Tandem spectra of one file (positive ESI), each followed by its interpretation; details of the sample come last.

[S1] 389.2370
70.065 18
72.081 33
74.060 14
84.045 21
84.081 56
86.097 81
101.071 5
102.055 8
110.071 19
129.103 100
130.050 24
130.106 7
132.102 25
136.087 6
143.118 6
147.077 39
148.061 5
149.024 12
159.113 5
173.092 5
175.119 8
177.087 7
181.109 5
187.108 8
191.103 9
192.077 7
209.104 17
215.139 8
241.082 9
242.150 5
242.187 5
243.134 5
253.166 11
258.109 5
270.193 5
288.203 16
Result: By mass alone: 129.103 C6H13N2O+, 86.097 C5H12N+, 84.081 C5H10N+. Retention time: 0.3 min.

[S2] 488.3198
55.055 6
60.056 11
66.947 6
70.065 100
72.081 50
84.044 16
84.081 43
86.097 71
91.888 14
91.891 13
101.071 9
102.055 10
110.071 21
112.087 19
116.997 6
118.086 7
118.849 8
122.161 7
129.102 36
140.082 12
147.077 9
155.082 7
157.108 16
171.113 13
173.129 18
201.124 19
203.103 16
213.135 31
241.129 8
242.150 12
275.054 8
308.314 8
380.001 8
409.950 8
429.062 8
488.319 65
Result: Likely formula C21H41N7O6 ([M+H]+, ion C21H42N7O6+). Confidence 0.73. Retention time: 1.4 min.

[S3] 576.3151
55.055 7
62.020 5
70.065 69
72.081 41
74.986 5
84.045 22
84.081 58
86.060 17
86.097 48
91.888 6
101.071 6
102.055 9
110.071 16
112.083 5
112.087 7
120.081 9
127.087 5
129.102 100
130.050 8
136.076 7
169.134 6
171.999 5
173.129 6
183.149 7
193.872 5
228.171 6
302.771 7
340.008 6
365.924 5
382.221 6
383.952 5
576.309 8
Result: By mass alone: 129.102 C6H13N2O+, 84.081 C5H10N+, 70.065 C4H8N+. Retention time: 1.9 min.

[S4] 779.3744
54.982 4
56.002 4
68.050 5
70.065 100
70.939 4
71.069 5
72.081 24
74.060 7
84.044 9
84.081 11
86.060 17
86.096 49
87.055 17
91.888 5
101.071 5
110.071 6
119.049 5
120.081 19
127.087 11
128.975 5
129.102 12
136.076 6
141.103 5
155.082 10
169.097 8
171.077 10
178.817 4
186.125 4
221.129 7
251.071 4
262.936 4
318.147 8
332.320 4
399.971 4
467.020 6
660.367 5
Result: Ion formula probably C43H51N6O8+. This scan alone may not settle the call. Confidence 0.71. Retention time: 2.9 min.

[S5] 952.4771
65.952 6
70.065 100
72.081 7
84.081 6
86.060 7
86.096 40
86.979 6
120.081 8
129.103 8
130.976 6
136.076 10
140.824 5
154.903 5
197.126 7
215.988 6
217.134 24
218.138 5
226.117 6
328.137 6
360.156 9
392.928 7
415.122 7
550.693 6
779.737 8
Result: By mass alone: 136.076 C8H10NO+, 86.096 C5H12N+, 70.065 C4H8N+. Retention time: 3.3 min.

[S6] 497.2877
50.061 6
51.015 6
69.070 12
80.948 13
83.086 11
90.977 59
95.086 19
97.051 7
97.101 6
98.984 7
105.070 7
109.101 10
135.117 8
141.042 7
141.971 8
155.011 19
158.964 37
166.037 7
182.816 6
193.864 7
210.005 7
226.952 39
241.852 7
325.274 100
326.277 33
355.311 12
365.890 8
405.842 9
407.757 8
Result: Probably LPG 17:1, C23H45O9P, as [M+H]+. Confidence 0.74. Retention time: 5.6 min.

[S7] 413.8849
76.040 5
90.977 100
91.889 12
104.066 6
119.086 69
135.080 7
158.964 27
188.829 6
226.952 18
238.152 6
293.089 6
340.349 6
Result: Reads as inorganic or metal-containing ion. Confidence 0.80. Retention time: 8.3 min.

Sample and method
Species: Klebsiella sp
Instrument: Q Exactive
Preparation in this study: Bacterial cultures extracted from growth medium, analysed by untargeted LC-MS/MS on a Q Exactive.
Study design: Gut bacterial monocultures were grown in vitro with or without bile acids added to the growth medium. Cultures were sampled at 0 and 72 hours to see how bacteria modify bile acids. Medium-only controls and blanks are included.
Sample: time: 72 h; material: bacterial culture; strain: G001187865 | Klebsiella sp 4_1_44; treatment: bile acids added
Data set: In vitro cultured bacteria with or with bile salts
Tags: Bile acids, Mono-culture
